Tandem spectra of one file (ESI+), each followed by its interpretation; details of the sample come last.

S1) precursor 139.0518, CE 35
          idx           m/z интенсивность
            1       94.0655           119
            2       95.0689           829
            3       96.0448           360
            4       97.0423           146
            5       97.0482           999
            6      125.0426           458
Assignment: By mass alone: 96.0448 C5H6NO+. The spectrum may be mixed. RT = 5.9 min

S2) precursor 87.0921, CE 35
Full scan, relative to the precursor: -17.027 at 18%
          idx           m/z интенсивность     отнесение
            1       53.0394            42
            2       58.0659            25
            3       70.0658           999      C4H8N+
            4       87.0922           300 C4H11N2+ (precursor)
Assignment: Likely formula C4H10N2 ([M+H]+, ion C4H11N2+). RT = 6.2 min

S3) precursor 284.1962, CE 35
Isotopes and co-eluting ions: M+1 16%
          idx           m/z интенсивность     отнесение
            1       73.0712            67
            2      146.0759            68
            3      193.1333           338  C11H17N2O+
            4      221.1278           114
            5      239.1386           999 C12H19N2O3+
            6      265.7136            58
            7      284.1960            76 C14H26N3O3+ (precursor)
Assignment: Best ion formula, uncertain: C14H26N3O3+. RT = 5.8 min

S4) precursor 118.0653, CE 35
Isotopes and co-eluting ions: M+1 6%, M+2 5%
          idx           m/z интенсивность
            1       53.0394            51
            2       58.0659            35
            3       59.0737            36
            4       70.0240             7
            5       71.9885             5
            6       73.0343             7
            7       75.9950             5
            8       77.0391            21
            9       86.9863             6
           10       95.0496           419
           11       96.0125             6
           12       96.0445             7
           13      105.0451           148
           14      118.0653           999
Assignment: Best ion formula, uncertain: C8H8N+. RT = 5.9 min

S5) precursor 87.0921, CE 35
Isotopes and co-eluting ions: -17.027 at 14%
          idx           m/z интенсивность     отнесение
            1       53.0394            29
            2       58.0659            28
            3       70.0658           999      C4H8N+
            4       87.0922           297 C4H11N2+ (precursor)
Assignment: Likely formula C4H10N2 ([M+H]+, ion C4H11N2+). RT = 6.0 min.
Structure candidates for C4H10N2 [M+H]+, most likely first: 2-methylprop-1-ene-1,1-diamine, CC(C)=C(N)N: 0.11; 1-imino-2-methylpropan-2-amine, CC(C)(N)C=N: 0.04; but-3-ene-1,1-diamine, C=CCC(N)N: 0.04; 2-(methylideneamino)propan-2-amine, C=NC(C)(C)N: 0.04; pyrrolidin-3-amine, NC1CCNC1: 0.03; something else: 0.74

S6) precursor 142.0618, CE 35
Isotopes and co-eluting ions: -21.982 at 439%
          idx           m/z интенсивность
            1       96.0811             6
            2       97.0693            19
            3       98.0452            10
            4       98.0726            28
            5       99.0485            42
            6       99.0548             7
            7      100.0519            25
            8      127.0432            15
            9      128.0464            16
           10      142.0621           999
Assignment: Losses from the precursor: C2H2O to 100.0519, CO2 to 98.0726. RT = 6.2 min

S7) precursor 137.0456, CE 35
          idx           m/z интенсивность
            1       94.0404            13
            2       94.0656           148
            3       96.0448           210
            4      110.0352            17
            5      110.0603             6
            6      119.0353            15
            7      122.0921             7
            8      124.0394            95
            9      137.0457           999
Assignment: Likely formula C5H4N4O ([M+H]+, ion C5H5N4O+). RT = 5.9 min

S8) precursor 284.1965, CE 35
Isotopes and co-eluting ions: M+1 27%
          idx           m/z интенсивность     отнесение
            1       66.9877            85
            2      110.0210            88
            3      133.9567            82
            4      139.0583           129
            5      146.0757           177
            6      176.1071            86   C11H14NO+
            7      181.8017            85
            8      193.1336           274  C11H17N2O+
            9      218.7836           298
           10      221.1282            95 C12H17N2O2+
           11      239.1390           999 C12H19N2O3+
           12      284.1962           150 C14H26N3O3+ (precursor)
Assignment: Best ion formula, uncertain: C14H26N3O3+. This scan alone may not settle the call. RT = 6.0 min

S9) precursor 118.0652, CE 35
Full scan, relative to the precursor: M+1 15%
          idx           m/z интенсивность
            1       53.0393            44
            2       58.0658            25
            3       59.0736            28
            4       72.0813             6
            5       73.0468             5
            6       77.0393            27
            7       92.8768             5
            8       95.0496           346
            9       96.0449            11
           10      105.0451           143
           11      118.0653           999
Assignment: Best ion formula, uncertain: C8H8N+. RT = 6.1 min

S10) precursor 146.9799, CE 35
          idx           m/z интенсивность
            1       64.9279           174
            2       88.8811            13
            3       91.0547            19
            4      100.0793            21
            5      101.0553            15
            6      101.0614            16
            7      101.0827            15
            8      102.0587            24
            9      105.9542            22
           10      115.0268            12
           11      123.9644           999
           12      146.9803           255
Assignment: Probably not a sample metabolite as such: magnesium adduct ion, MgC2H4N2O2Cl+. RT = 5.9 min

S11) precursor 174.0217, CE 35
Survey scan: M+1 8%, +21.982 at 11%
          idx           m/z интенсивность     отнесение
            1       82.0655             6      C5H8N+
            2       93.0578            26     C6H7N+•
            3       94.0655            13      C6H8N+
            4      110.0603            25     C6H8NO+
            5      125.0471            31   C6H7NO2+•
            6      127.1247            11
            7      128.1310            57
            8      174.0217           999 C6H8NO3S+ (precursor)
Assignment: Likely formula C6H7NO3S ([M+H]+, ion C6H8NO3S+). RT = 5.8 min.
Structure candidates for C6H7NO3S [M+H]+, most likely first: Metanilic acid, Nc1cccc(S(=O)(=O)O)c1: 0.38; 6-methylpyridine-3-sulfonic acid, Cc1ccc(S(=O)(=O)O)cn1: 0.07; Sulfanilic acid, Nc1ccc(S(=O)(=O)O)cc1: 0.07; something else: 0.48

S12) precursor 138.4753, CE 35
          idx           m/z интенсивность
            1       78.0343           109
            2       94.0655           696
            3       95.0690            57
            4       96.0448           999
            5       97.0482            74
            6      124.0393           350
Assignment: Unknown. The spectrum may be mixed. RT = 6.0 min

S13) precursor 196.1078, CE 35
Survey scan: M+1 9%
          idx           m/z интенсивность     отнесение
            1       59.0611            83     C2H7N2+
            2       72.0813            14
            3      138.0549           999    C7H8NO2+
            4      196.1079            11 C9H14N3O2+ (precursor)
Assignment: Best ion formula, uncertain: C9H14N3O2+. RT = 5.9 min

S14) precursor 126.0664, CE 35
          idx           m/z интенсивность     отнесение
            1       54.0464            13
            2       56.9383            14
            3       63.9676            15
            4       68.9710            15
            5       71.0610            16     C3H7N2+
            6       83.0609            20     C4H7N2+
            7       85.0514            16
            8      103.9358            15
            9      108.0559            36     C5H6N3+
           10      109.0398            50    C5H5N2O+
           11      126.0662           999 C5H8N3O+ (precursor)
Assignment: [M+H]+ of C5H7N3O; best candidate, uncertain: 5-methylcytosine, Cc1cnc(=O)[nH]c1N. RT = 5.9 min.
Structure candidates for C5H7N3O [M+H]+, most likely first: 5-methylcytosine, Cc1cnc(=O)[nH]c1N: 0.56; 1-Methylcytosine, Cn1ccc(N)nc1=O: 0.09; 3-Methylcytosine, Cn1c(N)ccnc1=O: 0.03; something else: 0.32

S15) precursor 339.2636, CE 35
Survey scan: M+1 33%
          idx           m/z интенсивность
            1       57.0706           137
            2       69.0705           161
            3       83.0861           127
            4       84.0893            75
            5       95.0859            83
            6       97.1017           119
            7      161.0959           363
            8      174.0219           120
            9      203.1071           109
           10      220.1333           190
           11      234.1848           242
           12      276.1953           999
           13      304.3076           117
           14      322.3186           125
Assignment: By mass alone: 97.1017 C7H13+, 95.0859 C7H11+, 83.0861 C6H11+. RT = 6.0 min

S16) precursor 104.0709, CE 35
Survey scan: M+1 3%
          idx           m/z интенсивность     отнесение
            1       57.0342           230      C3H5O+
            2       58.0658           135      C3H8N+
            3       60.0814            47     C3H10N+
            4       86.0606           999     C4H8NO+
            5      104.0709           752 C4H10NO2+ (precursor)
Assignment: Likely 3-aminoisobutanoic acid, CC(CN)C(=O)O (C4H9NO2, [M+H]+). RT = 6.0 min.
Structure candidates for C4H9NO2 [M+H]+, most likely first: 3-aminoisobutanoic acid, CC(CN)C(=O)O: 0.80; something else: 0.20

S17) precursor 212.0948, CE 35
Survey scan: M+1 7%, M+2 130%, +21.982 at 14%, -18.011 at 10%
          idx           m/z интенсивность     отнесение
            1       58.0659             9      C3H8N+
            2       59.0498             6      C3H7O+
            3       72.0815            49     C4H10N+
            4       90.0919            97    C4H12NO+
            5      123.0112            77    C3H7O3S+
            6      168.0689            35  C5H14NO3S+
            7      212.0950           999 C7H18NO4S+ (precursor)
Assignment: Composition C7H18NO4S+; not identified further. Class: Organic sulfonic acids and derivatives. RT = 6.0 min.
Structure candidates for C7H17NO4S [M+H]+, most likely first: C[N+](C)(CCO)CCCS(=O)(=O)[O-]: 0.30; something else: 0.70

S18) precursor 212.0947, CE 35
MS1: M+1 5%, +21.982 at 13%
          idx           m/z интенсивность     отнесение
            1       58.0659             9      C3H8N+
            2       59.0499             9      C3H7O+
            3       72.0814            52     C4H10N+
            4       90.0918            95    C4H12NO+
            5      123.0112            72    C3H7O3S+
            6      168.0687            35  C5H14NO3S+
            7      212.0949           999 C7H18NO4S+ (precursor)
Assignment: Composition C7H18NO4S+; not identified further. Class: Organic sulfonic acids and derivatives. RT = 6.2 min.
Structure candidates for C7H17NO4S [M+H]+, most likely first: C[N+](C)(CCO)CCCS(=O)(=O)[O-]: 0.30; something else: 0.70

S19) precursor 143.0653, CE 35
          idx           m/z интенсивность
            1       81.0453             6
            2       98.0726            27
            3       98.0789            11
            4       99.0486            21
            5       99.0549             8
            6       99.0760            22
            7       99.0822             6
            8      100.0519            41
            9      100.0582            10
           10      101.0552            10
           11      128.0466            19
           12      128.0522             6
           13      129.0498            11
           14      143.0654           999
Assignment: Losses from the precursor: CO2 to 99.0760. By mass alone: 81.0453 C4H5N2+. RT = 5.8 min

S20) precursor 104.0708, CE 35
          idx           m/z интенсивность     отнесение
            1       52.0745            36
            2       57.0343           261      C3H5O+
            3       58.0658           166      C3H8N+
            4       62.9298            39
            5       84.9927            40
            6       86.0605           999     C4H8NO+
            7      104.0709           851 C4H10NO2+ (precursor)
Assignment: Likely 3-aminoisobutanoic acid, CC(CN)C(=O)O (C4H9NO2, [M+H]+). RT = 6.2 min.
Structure candidates for C4H9NO2 [M+H]+, most likely first: 3-aminoisobutanoic acid, CC(CN)C(=O)O: 0.80; something else: 0.20

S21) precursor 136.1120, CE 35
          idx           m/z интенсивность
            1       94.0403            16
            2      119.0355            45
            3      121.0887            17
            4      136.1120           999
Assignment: Best ion formula, uncertain: C9H14N+. The spectrum may be mixed. RT = 5.8 min

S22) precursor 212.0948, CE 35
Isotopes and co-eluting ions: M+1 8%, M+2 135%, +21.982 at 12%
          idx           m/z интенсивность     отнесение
            1       58.0659            10      C3H8N+
            2       59.0499            10      C3H7O+
            3       72.0814            61     C4H10N+
            4       90.0918           108    C4H12NO+
            5      123.0111            82    C3H7O3S+
            6      168.0688            38  C5H14NO3S+
            7      212.0949           999 C7H18NO4S+ (precursor)
Assignment: Composition C7H18NO4S+; not identified further. Class: Organic sulfonic acids and derivatives. RT = 5.9 min.
Structure candidates for C7H17NO4S [M+H]+, most likely first: C[N+](C)(CCO)CCCS(=O)(=O)[O-]: 0.30; something else: 0.70

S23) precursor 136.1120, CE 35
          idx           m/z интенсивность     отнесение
            1      119.0355             9
            2      121.0886            16    C8H11N+•
            3      136.1120           999 C9H14N+ (precursor)
Assignment: Composition C9H14N+; not identified further. This scan alone may not settle the call. The spectrum may be mixed. RT = 6.0 min

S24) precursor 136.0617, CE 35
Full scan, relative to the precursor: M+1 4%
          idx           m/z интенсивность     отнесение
            1       94.0404             6     C4H4N3+
            2      119.0353            16     C5H3N4+
            3      121.0888            22
            4      136.0617           999 C5H6N5+ (precursor)
Assignment: Composition C5H6N5+; not identified further. RT = 6.0 min

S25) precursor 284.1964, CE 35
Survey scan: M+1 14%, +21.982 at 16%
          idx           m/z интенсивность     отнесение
            1       56.8902            73
            2       56.9415            77
            3       59.0535            67
            4       88.0763            97    C4H10NO+
            5      125.0016            68
            6      137.0791            99
            7      139.0581           113
            8      146.0755           210
            9      187.2235            67
           10      193.1338           267  C11H17N2O+
           11      213.1231            63 C10H17N2O3+
           12      221.1284           148 C12H17N2O2+
           13      239.1387           999 C12H19N2O3+
Assignment: Best ion formula, uncertain: C14H26N3O3+. RT = 6.2 min

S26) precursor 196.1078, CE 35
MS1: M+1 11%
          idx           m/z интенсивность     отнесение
            1       59.0611            92     C2H7N2+
            2      138.0548           999    C7H8NO2+
Assignment: Best ion formula, uncertain: C9H14N3O2+. RT = 6.2 min

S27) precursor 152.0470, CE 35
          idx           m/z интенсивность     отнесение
            1       58.0659           162      C3H8N+
            2       59.0737           223
            3       70.1020             5
            4      152.0472           999 C6H11KNO+ (precursor)
Assignment: [M+K]+ of C6H11NO; best candidate, uncertain: Caprolactam, OC1=NCCCCC1. This ion alone may not settle the call. RT = 6.1 min

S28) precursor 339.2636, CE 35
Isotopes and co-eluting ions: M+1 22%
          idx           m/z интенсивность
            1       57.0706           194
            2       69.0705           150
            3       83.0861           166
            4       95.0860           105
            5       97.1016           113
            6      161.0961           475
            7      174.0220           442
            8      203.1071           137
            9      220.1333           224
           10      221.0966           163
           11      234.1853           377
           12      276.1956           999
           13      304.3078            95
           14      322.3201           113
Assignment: By mass alone: 97.1016 C7H13+, 95.0860 C7H11+, 83.0861 C6H11+. RT = 6.2 min

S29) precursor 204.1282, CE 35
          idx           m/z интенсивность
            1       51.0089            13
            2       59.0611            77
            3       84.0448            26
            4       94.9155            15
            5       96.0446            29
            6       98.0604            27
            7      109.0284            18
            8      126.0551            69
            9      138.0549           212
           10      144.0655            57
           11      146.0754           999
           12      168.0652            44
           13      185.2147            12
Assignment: Unknown. RT = 5.8 min

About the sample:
Acquired on: Q Exactive
Study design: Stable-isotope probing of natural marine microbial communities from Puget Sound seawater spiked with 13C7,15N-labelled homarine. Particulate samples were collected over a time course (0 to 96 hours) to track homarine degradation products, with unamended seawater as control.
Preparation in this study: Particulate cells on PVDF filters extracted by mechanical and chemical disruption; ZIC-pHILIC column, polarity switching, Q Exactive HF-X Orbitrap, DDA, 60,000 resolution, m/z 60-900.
Sample metadata: method: HILIC positive mode DDA; dose: 90 nM; time: 96 hours; latitude and longitude as deposited: 48.15 N, 123.01 W; material: marine particulate matter on filter; treatment: 13C7,15N-labelled homarine; setting: Puget Sound seawater, 8 m depth, summer
Study: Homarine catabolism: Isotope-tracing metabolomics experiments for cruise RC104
